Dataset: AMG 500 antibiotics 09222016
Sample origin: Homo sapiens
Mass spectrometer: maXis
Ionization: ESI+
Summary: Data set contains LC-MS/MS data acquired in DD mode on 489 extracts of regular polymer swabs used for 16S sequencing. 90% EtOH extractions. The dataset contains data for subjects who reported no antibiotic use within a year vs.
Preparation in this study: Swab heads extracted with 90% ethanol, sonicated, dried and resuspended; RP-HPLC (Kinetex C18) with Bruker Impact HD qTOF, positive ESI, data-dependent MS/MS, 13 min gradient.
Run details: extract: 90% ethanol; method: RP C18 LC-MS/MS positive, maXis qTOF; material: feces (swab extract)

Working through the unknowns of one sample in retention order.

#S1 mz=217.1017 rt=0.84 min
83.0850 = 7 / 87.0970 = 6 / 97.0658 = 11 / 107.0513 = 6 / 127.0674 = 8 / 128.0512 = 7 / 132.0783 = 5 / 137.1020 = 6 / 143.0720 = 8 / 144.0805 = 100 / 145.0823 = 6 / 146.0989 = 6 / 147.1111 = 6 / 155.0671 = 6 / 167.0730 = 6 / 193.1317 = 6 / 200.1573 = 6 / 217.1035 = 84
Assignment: By mass alone: 97.0658 C6H9O+, 83.0850 C6H11+.

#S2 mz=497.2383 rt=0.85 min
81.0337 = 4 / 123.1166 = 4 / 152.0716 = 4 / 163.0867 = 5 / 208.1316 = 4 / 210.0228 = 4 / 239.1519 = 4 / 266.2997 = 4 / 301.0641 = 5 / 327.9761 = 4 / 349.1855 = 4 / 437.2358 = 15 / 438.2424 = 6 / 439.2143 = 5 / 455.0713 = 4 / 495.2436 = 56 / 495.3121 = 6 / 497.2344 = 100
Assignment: By mass alone: 152.0716 C8H10NO2+, 123.1166 C9H15+.

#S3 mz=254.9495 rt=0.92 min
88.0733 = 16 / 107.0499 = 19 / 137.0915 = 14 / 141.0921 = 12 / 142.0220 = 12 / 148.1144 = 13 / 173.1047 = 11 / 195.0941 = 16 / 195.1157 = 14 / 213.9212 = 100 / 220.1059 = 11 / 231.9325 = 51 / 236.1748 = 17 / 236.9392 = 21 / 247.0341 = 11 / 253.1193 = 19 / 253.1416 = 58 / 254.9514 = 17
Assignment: Tentative composition C7H6Cl3N2O2+. Much of the strong signal is not assigned to this ion.

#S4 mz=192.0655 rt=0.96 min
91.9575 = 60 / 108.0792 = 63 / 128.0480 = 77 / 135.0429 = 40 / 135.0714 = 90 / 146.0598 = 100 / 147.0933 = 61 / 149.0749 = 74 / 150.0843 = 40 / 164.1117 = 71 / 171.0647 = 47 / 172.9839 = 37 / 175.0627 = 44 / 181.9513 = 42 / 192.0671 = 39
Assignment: Ion C10H10NO3+, likely [M+H]+ of C10H9NO3; structure open.

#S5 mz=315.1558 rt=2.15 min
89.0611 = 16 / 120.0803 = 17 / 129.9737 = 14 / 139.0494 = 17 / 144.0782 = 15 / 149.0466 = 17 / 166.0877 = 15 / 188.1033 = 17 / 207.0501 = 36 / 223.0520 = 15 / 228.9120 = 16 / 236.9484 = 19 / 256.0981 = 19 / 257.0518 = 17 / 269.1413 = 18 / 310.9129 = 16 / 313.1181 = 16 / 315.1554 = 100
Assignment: By mass alone: 120.0803 C8H10N+. Commonly read as 120.0803 (phenylalanine immonium), though other structures fit.

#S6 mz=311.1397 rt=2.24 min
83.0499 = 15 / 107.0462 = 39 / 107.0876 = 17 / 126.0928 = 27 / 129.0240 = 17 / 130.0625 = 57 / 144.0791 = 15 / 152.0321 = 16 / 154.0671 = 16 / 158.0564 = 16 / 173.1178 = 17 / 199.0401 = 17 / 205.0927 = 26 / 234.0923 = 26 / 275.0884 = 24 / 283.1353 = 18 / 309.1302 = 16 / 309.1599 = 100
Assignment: Tentative composition C18H19N2O3+. Much of the strong signal is not assigned to this ion.

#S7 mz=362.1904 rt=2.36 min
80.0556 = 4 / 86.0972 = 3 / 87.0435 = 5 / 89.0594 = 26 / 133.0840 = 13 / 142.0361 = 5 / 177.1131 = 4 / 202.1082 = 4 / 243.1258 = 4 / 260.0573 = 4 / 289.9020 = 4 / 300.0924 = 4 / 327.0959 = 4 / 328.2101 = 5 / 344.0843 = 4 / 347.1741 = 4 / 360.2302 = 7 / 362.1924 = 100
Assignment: By mass alone: 89.0594 C4H9O2+, 87.0435 C4H7O2+, 86.0972 C5H12N+. Commonly read as 89.0594 (polyethylene glycol unit), though other structures fit.

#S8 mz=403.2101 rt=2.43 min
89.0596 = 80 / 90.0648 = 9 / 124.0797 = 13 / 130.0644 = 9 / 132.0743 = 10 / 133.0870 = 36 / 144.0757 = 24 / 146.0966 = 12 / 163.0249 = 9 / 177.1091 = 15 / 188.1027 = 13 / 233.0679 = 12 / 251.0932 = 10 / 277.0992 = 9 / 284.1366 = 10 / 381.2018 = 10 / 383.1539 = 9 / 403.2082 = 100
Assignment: By mass alone: 146.0966 C10H12N+, 144.0757 C5H10N3O2+, 89.0596 C4H9O2+. Commonly read as 89.0596 (polyethylene glycol unit), though other structures fit.
